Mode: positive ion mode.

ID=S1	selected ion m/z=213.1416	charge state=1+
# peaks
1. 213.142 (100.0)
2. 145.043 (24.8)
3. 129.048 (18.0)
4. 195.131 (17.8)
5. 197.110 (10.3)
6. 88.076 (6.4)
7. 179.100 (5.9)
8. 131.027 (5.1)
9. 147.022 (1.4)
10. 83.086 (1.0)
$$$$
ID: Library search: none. No confident formula. Retention 10.2 min.

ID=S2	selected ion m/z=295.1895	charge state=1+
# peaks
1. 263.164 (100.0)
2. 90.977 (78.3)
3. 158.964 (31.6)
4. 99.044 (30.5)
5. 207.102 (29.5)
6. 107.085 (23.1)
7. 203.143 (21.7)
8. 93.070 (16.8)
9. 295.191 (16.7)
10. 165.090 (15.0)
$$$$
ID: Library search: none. No confident formula. Small ions: 107.085 C8H11+, 99.044 C5H7O2+, 93.070 C7H9+. Retention 9.9 min.

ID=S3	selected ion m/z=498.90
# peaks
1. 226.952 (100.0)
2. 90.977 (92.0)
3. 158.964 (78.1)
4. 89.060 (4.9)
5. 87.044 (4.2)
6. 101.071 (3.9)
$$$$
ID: Probably not a sample metabolite as such: salt cluster ion, C7H3O10F6Na6+. Confidence 0.96. Retention 10.7 min.

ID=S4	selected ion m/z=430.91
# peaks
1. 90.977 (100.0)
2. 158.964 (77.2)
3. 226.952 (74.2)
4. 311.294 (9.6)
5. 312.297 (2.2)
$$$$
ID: Likely inorganic or metal-containing ion. Confidence 0.80. Retention 10.7 min.

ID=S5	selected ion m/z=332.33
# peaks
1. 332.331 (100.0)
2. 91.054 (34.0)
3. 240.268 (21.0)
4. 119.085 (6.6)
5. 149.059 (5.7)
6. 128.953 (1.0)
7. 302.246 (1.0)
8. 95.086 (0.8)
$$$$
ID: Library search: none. No confident formula. Small ions: 119.085 C9H11+, 91.054 C7H7+. Retention 10.7 min.

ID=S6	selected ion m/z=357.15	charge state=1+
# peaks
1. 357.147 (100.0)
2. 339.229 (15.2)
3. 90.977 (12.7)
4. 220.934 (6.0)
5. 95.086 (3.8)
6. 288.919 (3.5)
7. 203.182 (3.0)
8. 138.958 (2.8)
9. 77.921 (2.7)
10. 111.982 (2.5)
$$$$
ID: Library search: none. No confident formula. Small ions: 95.086 C7H11+. Retention 10.0 min.

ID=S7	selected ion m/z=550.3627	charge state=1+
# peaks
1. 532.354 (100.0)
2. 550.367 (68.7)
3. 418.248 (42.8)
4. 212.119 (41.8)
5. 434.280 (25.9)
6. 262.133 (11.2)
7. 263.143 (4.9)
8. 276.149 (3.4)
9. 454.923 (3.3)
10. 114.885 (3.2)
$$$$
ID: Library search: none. No confident formula. Retention 10.1 min.

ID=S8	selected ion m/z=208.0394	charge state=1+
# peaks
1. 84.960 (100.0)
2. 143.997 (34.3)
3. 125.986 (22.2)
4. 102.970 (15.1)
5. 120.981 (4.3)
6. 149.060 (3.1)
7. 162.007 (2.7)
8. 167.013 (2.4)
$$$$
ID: Probably not a sample metabolite as such: calcium adduct ion, CaC7H10N3O2+. Confidence 0.80. Retention 9.2 min.

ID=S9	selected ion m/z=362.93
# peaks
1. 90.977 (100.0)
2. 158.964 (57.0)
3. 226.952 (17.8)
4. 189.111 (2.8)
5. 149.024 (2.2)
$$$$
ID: Probably not a sample metabolite as such: salt cluster ion, C2H9O10SNa6+. Confidence 0.97. Retention 10.6 min.

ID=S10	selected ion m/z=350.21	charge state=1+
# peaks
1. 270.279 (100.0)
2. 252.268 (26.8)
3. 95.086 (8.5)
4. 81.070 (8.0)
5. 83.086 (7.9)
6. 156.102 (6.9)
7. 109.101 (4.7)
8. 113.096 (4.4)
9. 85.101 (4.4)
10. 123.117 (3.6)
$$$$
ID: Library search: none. No confident formula. Small ions: 156.102 C8H14NO2+, 95.086 C7H11+, 83.086 C6H11+, 81.070 C6H9+. Retention 9.3 min.

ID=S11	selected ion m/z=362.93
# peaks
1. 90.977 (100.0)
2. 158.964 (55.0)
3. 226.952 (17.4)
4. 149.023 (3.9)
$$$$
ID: Probably not a sample metabolite as such: salt cluster ion, C2H9O10SNa6+. Confidence 0.97. Retention 10.5 min.

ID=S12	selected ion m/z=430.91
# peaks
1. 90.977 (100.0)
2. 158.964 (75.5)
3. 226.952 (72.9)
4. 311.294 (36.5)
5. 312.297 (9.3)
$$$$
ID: Likely inorganic or metal-containing ion. Confidence 0.80. Retention 10.6 min.

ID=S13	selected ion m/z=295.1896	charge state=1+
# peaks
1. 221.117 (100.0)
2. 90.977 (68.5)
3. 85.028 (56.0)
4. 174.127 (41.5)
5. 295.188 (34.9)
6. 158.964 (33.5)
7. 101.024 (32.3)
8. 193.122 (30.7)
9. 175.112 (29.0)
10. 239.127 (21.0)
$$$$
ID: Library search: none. No confident formula. Small ions: 174.127 C12H16N+, 101.024 C4H5O3+, 85.028 C4H5O2+. Retention 9.6 min.

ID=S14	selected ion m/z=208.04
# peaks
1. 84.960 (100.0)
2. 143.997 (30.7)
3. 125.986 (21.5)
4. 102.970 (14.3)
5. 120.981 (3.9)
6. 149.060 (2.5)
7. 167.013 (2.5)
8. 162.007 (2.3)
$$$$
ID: Probably not a sample metabolite as such: calcium adduct ion, CaC7H10N3O2+. Confidence 0.80. Retention 9.1 min.

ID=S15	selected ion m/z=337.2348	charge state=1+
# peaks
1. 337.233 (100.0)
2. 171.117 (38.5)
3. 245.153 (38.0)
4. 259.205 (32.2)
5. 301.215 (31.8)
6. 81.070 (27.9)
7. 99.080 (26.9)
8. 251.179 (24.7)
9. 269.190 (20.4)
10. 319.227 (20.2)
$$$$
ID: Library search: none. No confident formula. Small ions: 99.080 C6H11O+, 81.070 C6H9+. Retention 9.8 min.

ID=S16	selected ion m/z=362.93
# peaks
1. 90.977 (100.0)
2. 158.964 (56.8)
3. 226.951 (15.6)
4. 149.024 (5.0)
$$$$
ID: Probably not a sample metabolite as such: salt cluster ion, C2H9O10SNa6+. Confidence 0.97. Retention 10.3 min.

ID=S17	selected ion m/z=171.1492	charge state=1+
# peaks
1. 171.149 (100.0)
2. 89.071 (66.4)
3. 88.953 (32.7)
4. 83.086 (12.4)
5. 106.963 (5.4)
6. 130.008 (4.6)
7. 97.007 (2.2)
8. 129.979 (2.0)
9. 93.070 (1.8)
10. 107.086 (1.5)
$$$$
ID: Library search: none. No confident formula. Small ions: 89.071 C3H9N2O+, 83.086 C6H11+. Retention 9.2 min.

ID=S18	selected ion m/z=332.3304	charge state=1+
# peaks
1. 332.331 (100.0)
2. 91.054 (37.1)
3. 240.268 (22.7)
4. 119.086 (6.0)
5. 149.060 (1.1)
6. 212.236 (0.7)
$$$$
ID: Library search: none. No confident formula. Small ions: 119.086 C9H11+, 91.054 C7H7+. Retention 10.4 min.

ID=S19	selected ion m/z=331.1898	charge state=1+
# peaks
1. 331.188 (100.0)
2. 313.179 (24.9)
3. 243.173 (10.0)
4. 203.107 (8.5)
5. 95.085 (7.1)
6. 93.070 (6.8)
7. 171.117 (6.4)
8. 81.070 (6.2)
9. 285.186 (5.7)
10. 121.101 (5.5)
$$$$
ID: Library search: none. No confident formula. Small ions: 171.117 C13H15+, 121.101 C9H13+, 95.085 C7H11+, 93.070 C7H9+, 81.070 C6H9+. Retention 9.2 min.

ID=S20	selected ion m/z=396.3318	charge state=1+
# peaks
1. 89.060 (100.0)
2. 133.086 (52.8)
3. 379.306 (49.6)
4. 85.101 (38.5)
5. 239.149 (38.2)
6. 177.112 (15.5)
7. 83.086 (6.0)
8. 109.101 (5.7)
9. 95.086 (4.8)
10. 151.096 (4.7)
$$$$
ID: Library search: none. No confident formula. Small ions: 133.086 C6H13O3+, 109.101 C8H13+, 89.060 C4H9O2+, 85.101 C6H13+, 83.086 C6H11+. Retention 10.2 min.

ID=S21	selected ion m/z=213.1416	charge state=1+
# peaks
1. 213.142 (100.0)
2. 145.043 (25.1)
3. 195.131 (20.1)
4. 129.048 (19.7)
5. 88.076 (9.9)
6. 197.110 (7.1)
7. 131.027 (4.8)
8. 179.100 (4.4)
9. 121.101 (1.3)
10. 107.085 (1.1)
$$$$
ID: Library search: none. No confident formula. Small ions: 121.101 C9H13+. Retention 9.9 min.

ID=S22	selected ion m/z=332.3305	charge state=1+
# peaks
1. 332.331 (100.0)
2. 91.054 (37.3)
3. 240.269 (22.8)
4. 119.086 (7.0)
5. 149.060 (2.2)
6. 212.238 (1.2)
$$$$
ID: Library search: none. No confident formula. Small ions: 119.086 C9H11+, 91.054 C7H7+. Retention 10.5 min.

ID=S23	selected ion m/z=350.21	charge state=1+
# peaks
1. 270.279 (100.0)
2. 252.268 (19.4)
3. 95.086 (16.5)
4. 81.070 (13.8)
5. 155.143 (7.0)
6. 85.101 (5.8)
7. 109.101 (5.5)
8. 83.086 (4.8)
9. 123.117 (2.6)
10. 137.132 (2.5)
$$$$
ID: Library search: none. No confident formula. Small ions: 155.143 C10H19O+, 109.101 C8H13+, 95.086 C7H11+, 85.101 C6H13+, 81.070 C6H9+. Retention 9.5 min.

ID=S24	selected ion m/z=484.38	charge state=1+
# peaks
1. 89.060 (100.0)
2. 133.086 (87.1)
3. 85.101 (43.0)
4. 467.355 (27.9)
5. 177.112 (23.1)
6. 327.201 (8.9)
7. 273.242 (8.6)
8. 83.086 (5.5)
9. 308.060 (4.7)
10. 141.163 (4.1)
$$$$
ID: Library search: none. No confident formula. Small ions: 133.086 C6H13O3+, 89.060 C4H9O2+, 85.101 C6H13+, 83.086 C6H11+. Retention 10.1 min.

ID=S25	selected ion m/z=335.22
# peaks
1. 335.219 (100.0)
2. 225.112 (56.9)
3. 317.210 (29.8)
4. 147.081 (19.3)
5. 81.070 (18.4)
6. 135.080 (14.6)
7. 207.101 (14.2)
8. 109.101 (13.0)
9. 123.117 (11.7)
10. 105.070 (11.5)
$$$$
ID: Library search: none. No confident formula. Small ions: 135.080 C9H11O+, 123.117 C9H15+, 109.101 C8H13+, 105.070 C8H9+, 81.070 C6H9+. Retention 9.9 min.

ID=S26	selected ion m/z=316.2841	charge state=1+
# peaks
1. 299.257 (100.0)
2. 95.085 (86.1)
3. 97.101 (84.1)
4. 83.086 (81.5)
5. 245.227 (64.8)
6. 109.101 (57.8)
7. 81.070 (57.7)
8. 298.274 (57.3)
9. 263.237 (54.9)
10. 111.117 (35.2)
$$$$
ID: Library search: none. No confident formula. Small ions: 111.117 C8H15+, 109.101 C8H13+, 97.101 C7H13+, 95.085 C7H11+, 83.086 C6H11+, 81.070 C6H9+. Retention 9.3 min.

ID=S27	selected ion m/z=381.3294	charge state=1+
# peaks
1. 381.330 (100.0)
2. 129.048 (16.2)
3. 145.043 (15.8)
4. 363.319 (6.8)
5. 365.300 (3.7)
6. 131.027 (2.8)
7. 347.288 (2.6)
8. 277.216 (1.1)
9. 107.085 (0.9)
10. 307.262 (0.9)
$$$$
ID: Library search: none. No confident formula. Small ions: 107.085 C8H11+. Retention 10.0 min.

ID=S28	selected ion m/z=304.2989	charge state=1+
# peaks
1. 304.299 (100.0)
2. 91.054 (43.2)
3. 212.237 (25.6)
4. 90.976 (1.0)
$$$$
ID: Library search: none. No confident formula. Small ions: 91.054 C7H7+. Retention 10.3 min.

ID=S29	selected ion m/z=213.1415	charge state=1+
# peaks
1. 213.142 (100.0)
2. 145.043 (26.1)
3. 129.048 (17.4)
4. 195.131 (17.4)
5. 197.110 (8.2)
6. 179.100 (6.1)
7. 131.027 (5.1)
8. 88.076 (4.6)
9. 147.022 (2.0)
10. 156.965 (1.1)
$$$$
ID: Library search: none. No confident formula. Retention 10.4 min.

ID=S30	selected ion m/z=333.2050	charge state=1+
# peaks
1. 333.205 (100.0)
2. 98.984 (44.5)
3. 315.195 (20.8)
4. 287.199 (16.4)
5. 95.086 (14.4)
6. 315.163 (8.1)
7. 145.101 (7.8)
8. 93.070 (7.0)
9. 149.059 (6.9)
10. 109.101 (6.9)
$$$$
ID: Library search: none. No confident formula. Small ions: 145.101 C11H13+, 109.101 C8H13+, 95.086 C7H11+, 93.070 C7H9+. Retention 9.3 min.

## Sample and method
Source given for the study: environmental samples
Acquired on: Q Exactive
Run details: material: coral reef seawater dissolved organic matter; extract: PPL solid phase extraction; setting: coral reef
Project: Coral Reef DOM - HRAMP
